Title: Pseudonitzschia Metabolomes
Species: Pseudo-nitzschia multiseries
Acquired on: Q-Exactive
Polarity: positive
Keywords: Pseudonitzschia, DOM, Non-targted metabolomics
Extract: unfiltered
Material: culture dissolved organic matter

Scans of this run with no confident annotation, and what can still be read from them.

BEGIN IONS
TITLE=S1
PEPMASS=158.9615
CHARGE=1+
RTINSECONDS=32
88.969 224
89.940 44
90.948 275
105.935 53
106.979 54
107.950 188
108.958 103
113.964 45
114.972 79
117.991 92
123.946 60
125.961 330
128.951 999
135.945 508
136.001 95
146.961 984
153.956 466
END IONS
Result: Likely inorganic or metal-containing ion.

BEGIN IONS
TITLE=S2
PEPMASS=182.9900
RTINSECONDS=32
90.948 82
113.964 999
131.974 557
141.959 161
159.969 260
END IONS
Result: Likely inorganic or metal-containing ion.

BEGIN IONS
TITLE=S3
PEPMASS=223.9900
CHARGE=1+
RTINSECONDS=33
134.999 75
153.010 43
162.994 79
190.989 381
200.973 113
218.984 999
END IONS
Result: Likely metal adduct ion.

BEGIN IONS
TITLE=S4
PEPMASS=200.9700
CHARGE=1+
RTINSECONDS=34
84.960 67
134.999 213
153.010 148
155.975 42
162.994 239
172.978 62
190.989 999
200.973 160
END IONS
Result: Likely inorganic or metal-containing ion. This scan alone may not settle the call.

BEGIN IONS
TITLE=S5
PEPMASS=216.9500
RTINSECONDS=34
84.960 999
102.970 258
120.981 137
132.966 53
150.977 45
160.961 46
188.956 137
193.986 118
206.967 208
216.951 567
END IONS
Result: Likely inorganic or metal-containing ion.

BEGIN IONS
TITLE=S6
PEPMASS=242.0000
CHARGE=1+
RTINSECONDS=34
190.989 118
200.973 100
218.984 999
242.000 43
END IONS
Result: Likely inorganic or metal-containing ion.

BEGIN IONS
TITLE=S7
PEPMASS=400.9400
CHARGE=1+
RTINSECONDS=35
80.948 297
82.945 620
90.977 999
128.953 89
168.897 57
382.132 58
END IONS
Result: Likely inorganic or metal-containing ion.

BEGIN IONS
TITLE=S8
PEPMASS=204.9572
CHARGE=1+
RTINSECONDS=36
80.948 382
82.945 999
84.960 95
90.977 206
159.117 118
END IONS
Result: Likely inorganic or metal-containing ion.

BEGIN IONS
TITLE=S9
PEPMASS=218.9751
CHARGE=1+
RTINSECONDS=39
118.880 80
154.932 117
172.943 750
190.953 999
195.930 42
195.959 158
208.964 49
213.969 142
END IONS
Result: Likely inorganic or metal-containing ion.

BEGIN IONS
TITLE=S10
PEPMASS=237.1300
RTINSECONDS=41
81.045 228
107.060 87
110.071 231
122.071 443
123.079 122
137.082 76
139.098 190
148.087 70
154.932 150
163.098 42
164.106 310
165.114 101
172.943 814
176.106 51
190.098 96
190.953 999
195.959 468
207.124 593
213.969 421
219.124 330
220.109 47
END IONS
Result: No confident match or formula.

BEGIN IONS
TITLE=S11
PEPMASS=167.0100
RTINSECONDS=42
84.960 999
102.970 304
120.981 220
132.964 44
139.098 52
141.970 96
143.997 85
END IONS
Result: Likely calcium adduct ion: CaC3H8N2O2Na+.

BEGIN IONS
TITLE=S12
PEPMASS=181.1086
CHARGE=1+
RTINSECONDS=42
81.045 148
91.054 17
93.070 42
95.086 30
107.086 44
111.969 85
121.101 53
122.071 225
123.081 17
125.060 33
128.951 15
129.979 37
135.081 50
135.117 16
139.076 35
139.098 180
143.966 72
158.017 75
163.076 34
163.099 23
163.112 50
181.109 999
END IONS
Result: Tentatively N-[(4-amino-2-methylpyrimidin-5-yl)methyl]acetamide, CC(=O)NCc1cnc(C)nc1N or a related isomer (C8H12N4O, [M+H]+).
Peaks:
  81.045 C4H5N2+ loss of C4H8N2O
  122.071 C6H8N3+ loss of C2H5NO
  139.098 C6H11N4+ loss of C2H2O
  163.099 C8H11N4+ loss of H2O
  181.109 C8H13N4O+ precursor
Structure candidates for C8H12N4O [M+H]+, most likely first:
  N-[(4-amino-2-methylpyrimidin-5-yl)methyl]acetamide, CC(=O)NCc1cnc(C)nc1N, p=0.32
  not listed, p=0.68

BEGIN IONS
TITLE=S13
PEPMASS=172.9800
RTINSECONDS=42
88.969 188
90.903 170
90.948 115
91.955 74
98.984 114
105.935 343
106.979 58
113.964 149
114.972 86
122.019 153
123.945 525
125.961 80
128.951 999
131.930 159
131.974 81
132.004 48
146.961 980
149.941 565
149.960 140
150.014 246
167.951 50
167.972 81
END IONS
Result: Likely inorganic or metal-containing ion.

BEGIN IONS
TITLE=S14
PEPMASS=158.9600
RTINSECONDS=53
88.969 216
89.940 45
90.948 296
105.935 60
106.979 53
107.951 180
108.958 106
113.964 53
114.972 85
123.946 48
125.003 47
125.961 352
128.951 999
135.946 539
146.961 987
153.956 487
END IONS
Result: Likely inorganic or metal-containing ion.

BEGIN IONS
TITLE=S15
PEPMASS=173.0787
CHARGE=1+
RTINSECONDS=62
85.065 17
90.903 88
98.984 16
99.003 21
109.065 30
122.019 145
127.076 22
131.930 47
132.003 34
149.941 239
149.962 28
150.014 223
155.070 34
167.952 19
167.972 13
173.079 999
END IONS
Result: Ion formula probably C6H14NaO4+. This scan alone may not settle the call.

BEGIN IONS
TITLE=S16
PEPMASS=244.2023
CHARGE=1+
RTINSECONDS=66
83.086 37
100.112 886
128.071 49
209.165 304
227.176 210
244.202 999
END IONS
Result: [M+H]+ of C12H25N3O2; best candidate, uncertain: N'-(6-aminohexyl)hexanediamide, NCCCCCCNC(=O)CCCCC(N)=O.
Peaks:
  83.086 C6H11+ loss of C6H15N3O2
  100.112 C6H14N+ loss of C6H12N2O2
  128.071 C6H10NO2+ loss of C6H16N2
  209.165 C12H21N2O+ loss of H2O + NH3
  227.176 C12H23N2O2+ loss of NH3
  244.202 C12H26N3O2+ precursor
Structure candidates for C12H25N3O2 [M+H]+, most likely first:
  N'-(6-aminohexyl)hexanediamide, NCCCCCCNC(=O)CCCCC(N)=O, p=0.52
  not listed, p=0.48

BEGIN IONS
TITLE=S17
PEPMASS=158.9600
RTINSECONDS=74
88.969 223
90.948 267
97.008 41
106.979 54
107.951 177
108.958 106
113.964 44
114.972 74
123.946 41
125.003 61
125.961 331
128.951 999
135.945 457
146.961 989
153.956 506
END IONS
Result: Likely inorganic or metal-containing ion.

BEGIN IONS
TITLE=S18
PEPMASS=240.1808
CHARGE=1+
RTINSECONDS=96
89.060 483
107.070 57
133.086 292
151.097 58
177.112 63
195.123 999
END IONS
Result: Likely 3,6,9,12-Tetraoxatetradecan-1-ol, CCOCCOCCOCCOCCO (C10H22O5, [M+NH4]+).
Peaks:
  89.060 C4H9O2+ loss of C6H17NO3
  107.070 C4H11O3+ (*OCCOCCO)
  151.097 C6H15O4+ (*OCCOCCOCCO)
  177.112 C8H17O4+ loss of C2H9NO
  195.123 C8H19O5+ loss of C2H7N
Structure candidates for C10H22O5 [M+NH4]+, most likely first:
  3,6,9,12-Tetraoxatetradecan-1-ol, CCOCCOCCOCCOCCO, p=0.73
  not listed, p=0.27

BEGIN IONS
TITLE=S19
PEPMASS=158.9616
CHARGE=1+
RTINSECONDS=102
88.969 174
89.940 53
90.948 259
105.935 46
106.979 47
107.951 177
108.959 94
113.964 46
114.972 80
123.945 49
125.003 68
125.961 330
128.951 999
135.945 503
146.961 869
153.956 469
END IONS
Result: Likely inorganic or metal-containing ion.

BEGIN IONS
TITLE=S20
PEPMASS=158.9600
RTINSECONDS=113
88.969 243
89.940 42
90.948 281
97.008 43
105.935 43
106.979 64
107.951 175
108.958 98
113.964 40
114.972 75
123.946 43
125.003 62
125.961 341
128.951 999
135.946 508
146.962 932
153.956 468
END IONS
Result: Likely inorganic or metal-containing ion.

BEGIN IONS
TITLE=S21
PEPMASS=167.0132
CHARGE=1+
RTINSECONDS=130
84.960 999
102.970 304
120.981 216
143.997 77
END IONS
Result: Likely inorganic or metal-containing ion.

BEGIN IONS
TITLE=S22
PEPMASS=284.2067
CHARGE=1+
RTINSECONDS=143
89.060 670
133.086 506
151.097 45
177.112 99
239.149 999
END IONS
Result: [M+NH4]+ of C12H26O6; best candidate, uncertain: 3,6,9,12,15-Pentaoxaheptadecan-1-ol, CCOCCOCCOCCOCCOCCO.
Peaks:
  89.060 C4H9O2+ loss of C8H21NO4
  133.086 C6H13O3+ loss of C6H17NO3
  151.097 C6H15O4+ loss of C6H15NO2
  239.149 C10H23O6+ loss of C2H7N
Structure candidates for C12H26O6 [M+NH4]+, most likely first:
  3,6,9,12,15-Pentaoxaheptadecan-1-ol, CCOCCOCCOCCOCCOCCO, p=0.55
  not listed, p=0.45
